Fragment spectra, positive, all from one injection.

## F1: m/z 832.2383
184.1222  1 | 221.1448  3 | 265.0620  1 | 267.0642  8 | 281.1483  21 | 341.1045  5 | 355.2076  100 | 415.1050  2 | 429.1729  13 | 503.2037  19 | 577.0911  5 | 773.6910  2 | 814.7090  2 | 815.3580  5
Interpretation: Reads as siloxane background ion. A better scan would help confirm this. Confidence 0.93. Retention time: 65.0 min.

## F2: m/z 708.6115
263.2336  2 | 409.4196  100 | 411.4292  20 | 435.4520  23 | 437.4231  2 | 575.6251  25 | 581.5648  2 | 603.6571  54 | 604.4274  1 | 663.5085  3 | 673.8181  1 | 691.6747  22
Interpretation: The ion is C43H82NO6+. A better scan would help confirm this. Much of the strong signal is not assigned to this ion. Retention time: 65.1 min.

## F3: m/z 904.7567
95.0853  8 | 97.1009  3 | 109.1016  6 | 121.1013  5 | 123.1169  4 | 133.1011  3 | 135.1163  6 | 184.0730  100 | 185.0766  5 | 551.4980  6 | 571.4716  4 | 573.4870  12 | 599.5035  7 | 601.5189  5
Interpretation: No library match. No confident formula. Low-mass fragments fit 135.1163 C10H15+, 121.1013 C9H13+, 109.1016 C8H13+, 95.0853 C7H11+. Retention time: 64.6 min.

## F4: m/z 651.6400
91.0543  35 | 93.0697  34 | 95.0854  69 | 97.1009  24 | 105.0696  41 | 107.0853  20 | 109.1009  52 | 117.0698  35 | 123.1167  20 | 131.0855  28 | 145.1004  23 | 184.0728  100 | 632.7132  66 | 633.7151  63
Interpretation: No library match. No confident formula. Low-mass fragments fit 131.0855 C10H11+, 123.1167 C9H15+, 117.0698 C9H9+, 109.1009 C8H13+, 107.0853 C8H11+, 105.0696 C8H9+, 97.1009 C7H13+, 95.0854 C7H11+, 93.0697 C7H9+, 91.0543 C7H7+. Retention time: 63.7 min.

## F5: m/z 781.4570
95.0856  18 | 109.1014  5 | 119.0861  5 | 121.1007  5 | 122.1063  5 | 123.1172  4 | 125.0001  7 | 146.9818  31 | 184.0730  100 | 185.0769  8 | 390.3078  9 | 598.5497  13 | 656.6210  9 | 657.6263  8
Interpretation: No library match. No confident formula. Low-mass fragments fit 121.1007 C9H13+, 109.1014 C8H13+, 95.0856 C7H11+. Retention time: 64.1 min.

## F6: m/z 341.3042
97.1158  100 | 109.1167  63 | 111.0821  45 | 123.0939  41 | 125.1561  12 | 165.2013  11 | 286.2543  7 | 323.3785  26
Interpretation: Tentative composition C21H41O3+. A better scan would help confirm this. Retention time: 65.1 min.

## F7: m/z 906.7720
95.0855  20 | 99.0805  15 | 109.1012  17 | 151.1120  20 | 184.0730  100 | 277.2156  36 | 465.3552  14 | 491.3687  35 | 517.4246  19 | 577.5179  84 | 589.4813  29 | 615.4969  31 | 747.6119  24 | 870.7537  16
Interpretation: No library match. No confident formula. Neutral losses: 2 H2O to 870.7537. Low-mass fragments fit 109.1012 C8H13+, 95.0855 C7H11+. Retention time: 64.1 min.

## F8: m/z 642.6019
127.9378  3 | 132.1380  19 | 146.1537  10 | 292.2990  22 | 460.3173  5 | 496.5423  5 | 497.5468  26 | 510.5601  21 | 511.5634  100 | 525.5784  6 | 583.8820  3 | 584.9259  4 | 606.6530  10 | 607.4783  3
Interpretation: Tentative composition C39H80NO5+. Retention time: 65.0 min.

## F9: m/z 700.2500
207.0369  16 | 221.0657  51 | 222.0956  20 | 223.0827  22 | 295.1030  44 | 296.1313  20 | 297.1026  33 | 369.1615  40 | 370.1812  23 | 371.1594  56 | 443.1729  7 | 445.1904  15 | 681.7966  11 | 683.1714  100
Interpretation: Reads as siloxane background ion. A better scan would help confirm this. Confidence 0.93. Retention time: 63.6 min.

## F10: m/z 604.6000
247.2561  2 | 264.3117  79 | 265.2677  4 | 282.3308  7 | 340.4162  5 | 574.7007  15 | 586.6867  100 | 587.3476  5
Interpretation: The ion is C40H78NO2+. A better scan would help confirm this. Much of the strong signal is not assigned to this ion. Retention time: 63.6 min.

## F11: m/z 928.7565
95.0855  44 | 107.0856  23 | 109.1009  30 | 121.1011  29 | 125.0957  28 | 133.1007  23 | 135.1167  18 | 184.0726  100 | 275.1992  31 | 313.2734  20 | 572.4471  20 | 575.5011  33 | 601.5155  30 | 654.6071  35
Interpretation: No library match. No confident formula. Low-mass fragments fit 135.1167 C10H15+, 133.1007 C10H13+, 121.1011 C9H13+, 109.1009 C8H13+, 107.0856 C8H11+, 95.0855 C7H11+. Retention time: 64.8 min.

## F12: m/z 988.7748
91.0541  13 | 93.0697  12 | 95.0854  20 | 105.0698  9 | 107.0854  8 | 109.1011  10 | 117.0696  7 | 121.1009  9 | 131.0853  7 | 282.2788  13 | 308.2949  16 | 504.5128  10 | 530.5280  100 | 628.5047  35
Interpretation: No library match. No confident formula. Low-mass fragments fit 131.0853 C10H11+, 121.1009 C9H13+, 117.0696 C9H9+, 109.1011 C8H13+, 107.0854 C8H11+, 105.0698 C8H9+, 95.0854 C7H11+, 93.0697 C7H9+, 91.0541 C7H7+. Retention time: 64.6 min.

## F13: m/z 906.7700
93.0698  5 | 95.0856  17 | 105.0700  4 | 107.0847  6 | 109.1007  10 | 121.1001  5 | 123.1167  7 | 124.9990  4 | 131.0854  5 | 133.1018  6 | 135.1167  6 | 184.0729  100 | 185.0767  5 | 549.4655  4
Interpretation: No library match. No confident formula. Low-mass fragments fit 135.1167 C10H15+, 133.1018 C10H13+, 123.1167 C9H15+, 109.1007 C8H13+, 95.0856 C7H11+, 93.0698 C7H9+. Retention time: 65.1 min.

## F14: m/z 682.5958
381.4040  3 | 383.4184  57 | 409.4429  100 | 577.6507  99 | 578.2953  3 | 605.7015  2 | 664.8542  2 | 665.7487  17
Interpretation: The ion is C41H80NO6+. A better scan would help confirm this. Retention time: 64.9 min.

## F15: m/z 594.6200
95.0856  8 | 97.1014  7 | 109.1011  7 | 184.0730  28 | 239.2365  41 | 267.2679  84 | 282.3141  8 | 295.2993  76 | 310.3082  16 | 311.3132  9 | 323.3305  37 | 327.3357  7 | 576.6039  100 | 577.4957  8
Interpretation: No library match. Tentative formulas, best first: C39H80NO2+ (score 0.50, explains 75%). The first would be C39H79NO2 as [M+H]+. Under C39H80NO2+: main product ions: 576.6039 C39H78NO+, 323.3305 C22H43O+, 310.3082 C20H40NO+, 295.2993 C20H39O+, 282.3141 C19H40N+, 267.2679 C18H35O+, 239.2365 C16H31O+, 109.1011 C8H13+, 97.1014 C7H13+, 95.0856 C7H11+. Retention time: 64.9 min.

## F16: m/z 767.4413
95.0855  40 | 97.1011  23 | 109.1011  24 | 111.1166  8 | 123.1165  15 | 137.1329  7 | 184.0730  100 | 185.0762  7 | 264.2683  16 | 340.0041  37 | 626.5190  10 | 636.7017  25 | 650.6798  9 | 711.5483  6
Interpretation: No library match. No confident formula. Low-mass fragments fit 137.1329 C10H17+, 123.1165 C9H15+, 111.1166 C8H15+, 109.1011 C8H13+, 97.1011 C7H13+, 95.0855 C7H11+. Retention time: 65.1 min.

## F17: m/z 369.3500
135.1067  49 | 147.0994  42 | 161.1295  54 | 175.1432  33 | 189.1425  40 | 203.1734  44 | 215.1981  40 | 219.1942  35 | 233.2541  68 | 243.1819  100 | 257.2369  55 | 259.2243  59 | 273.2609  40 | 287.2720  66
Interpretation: The ion is C27H45+. A better scan would help confirm this. Much of the strong signal is not assigned to this ion. Retention time: 64.9 min.

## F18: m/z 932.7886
95.0854  28 <C7H11+> | 109.1010  26 <C8H13+> | 121.1009  23 <C9H13+> | 135.1165  25 <C10H15+> | 151.1113  25 <C10H15O+> | 265.2521  33 <C18H33O+> | 277.2156  52 <C18H29O2+> | 339.2894  22 <C21H39O3+> | 417.3351  25 <C27H45O3+> | 491.3721  79 <C30H51O5+> | 517.4232  45 <C33H57O4+> | 603.5325  100 <C39H71O4+> | 615.4959  82 <C39H67O5+> | 773.6281  37 <C48H85O7+>
Interpretation: Tentative composition C57H106NO8+. Confidence 0.89. Retention time: 64.2 min.

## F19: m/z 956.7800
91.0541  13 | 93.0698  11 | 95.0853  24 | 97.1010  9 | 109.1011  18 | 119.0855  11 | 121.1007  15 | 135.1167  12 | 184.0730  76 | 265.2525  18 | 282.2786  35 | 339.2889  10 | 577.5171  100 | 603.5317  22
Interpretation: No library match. No confident formula. Low-mass fragments fit 135.1167 C10H15+, 121.1007 C9H13+, 119.0855 C9H11+, 109.1011 C8H13+, 97.1010 C7H13+, 95.0853 C7H11+, 93.0698 C7H9+, 91.0541 C7H7+. Retention time: 64.6 min.

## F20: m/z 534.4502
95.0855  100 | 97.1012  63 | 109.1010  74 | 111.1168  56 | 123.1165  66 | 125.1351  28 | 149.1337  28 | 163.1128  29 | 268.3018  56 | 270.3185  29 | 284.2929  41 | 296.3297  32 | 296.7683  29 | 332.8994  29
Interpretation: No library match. Tentative formulas, best first: C33H60NO4+ (score 0.67, explains 62%). Under C33H60NO4+: peaks explained: 296.3297 C20H42N+, 284.2929 C18H38NO+, 268.3018 C18H38N+, 163.1128 C11H15O+, 123.1165 C9H15+, 111.1168 C8H15+, 109.1010 C8H13+, 97.1012 C7H13+, 95.0855 C7H11+. Retention time: 64.7 min.

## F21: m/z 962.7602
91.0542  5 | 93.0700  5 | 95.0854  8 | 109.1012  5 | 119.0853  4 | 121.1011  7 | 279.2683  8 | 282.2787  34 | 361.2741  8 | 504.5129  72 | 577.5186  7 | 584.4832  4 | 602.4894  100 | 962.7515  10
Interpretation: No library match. No confident formula. Low-mass fragments fit 121.1011 C9H13+, 109.1012 C8H13+, 95.0854 C7H11+. Retention time: 64.4 min.

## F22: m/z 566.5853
95.0855  5 <C7H11+> | 97.1011  4 | 109.1011  4 | 123.1167  2 | 239.2364  3 | 267.2679  100 <C18H35O+> | 282.2781  3 | 295.2995  3 | 296.3306  3 | 298.3099  7 <C19H40NO+> | 300.3263  4 <C19H42NO+> | 310.3098  15 <C20H40NO+> | 548.5705  26 | 548.6462  3
Interpretation: Likely formula C37H75NO2 ([M+H]+, ion C37H76NO2+). Confidence 0.90. Retention time: 64.1 min.

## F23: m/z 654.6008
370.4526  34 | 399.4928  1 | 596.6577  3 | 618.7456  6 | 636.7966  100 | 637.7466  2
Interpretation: Tentative composition C40H80NO5+. A better scan would help confirm this. Retention time: 63.6 min.

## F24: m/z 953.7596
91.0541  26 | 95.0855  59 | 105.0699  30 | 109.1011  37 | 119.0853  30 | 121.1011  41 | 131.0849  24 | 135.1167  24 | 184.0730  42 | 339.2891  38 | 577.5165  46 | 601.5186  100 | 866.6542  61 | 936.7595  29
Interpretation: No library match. No confident formula. Low-mass fragments fit 135.1167 C10H15+, 121.1011 C9H13+, 119.0853 C9H11+, 109.1011 C8H13+, 105.0699 C8H9+, 95.0855 C7H11+, 91.0541 C7H7+. Retention time: 64.2 min.

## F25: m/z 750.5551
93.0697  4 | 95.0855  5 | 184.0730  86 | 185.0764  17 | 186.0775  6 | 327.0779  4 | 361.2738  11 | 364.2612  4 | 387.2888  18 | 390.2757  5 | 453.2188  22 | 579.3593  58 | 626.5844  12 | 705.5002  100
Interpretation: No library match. No confident formula. Neutral losses: C2H7N to 705.5002. Low-mass fragments fit 95.0855 C7H11+. Retention time: 64.8 min.

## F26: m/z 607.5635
95.0855  81 <C7H11+> | 97.1011  42 <C7H13+> | 109.1011  59 <C8H13+> | 111.1168  21 <C8H15+> | 123.1167  31 <C9H15+> | 125.1324  4 <C9H17+> | 137.1322  14 <C10H17+> | 151.1479  6 <C11H19+> | 165.1636  3 <C12H21+> | 249.2572  7 <C18H33+> | 267.2678  20 <C18H35O+> | 495.2654  3 | 590.6566  5 | 607.5643  100 <precursor>
Interpretation: The ion is C39H75O4+. Class: Glycerolipids. Confidence 1.00. Retention time: 65.1 min.

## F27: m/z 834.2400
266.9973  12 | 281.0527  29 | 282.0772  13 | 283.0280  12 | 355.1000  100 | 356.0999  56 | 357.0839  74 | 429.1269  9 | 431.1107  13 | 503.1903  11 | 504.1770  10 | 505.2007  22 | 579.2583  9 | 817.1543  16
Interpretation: Reads as siloxane background ion. A better scan would help confirm this. Confidence 0.93. Retention time: 65.0 min.

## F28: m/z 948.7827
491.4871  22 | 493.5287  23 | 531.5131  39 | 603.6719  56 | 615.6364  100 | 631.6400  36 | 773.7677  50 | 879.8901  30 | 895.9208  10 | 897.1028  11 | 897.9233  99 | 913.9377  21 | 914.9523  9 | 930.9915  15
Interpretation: The ion is C57H106NO9+. A better scan would help confirm this. Retention time: 64.0 min.

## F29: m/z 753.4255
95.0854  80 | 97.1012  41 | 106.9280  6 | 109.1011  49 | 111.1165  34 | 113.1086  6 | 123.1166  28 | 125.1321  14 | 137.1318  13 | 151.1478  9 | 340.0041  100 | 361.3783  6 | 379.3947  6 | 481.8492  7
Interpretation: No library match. No confident formula. Low-mass fragments fit 151.1478 C11H19+, 125.1321 C9H17+, 123.1166 C9H15+, 111.1165 C8H15+, 109.1011 C8H13+, 97.1012 C7H13+, 95.0854 C7H11+. Retention time: 64.0 min.

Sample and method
Organism: Mus musculus; MERS coronavirus
Mass spectrometer: LTQ Orbitrap Velos
Study design: Lipidomics of lungs from hDPP4 transgenic mice infected with mouse-adapted icMERS-CoV at two doses, compared with mock-infected controls, sampled on days 2, 4 and 7. The study is part of a multi-omics compendium of host responses to viral infection.
Method: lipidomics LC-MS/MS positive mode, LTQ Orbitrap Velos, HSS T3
Material: lung
Treatment: icMERS-CoV MA1 infection, 5x10^6 pfu
Dose: 5x10^6 pfu
Strain: C57BL/6J-hDPP4
Time: day 4
Title: Mouse lung lipidome response to an icMERS coronavirus MM001
Tags: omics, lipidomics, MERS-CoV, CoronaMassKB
